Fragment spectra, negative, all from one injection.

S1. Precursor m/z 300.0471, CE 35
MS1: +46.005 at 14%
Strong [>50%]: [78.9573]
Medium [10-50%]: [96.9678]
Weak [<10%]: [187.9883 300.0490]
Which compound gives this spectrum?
The ion is C8H15NO9P-. A better scan would help confirm this. Much of the strong signal is not assigned to this ion. RT 8.0 min.

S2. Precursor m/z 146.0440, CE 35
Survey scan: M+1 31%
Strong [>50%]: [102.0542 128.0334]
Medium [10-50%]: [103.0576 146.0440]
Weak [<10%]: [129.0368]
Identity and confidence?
Neutral losses: H2O to 128.0334, CO2 to 102.0542. RT 8.1 min.

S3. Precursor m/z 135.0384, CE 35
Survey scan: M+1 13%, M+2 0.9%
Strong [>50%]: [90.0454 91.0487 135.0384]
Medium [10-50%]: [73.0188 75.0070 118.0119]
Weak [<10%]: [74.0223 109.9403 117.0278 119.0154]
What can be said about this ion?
Neutral losses: NH3 to 118.0119, CO2 to 91.0487. RT 8.1 min.

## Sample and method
Sample origin: Mus musculus
Acquired on: Thermo Q Exactive Orbitrap
Sample: treatment: 13C-glucose infusion of dam for 3 hours; time: embryonic day 12; genotype: wild type dam; health: normal pregnancy (euglycemic); material: fetal brain; chromatography: HILIC; SeQuant ZIC-HILIC (150 x 2.1mm,5um)
Project: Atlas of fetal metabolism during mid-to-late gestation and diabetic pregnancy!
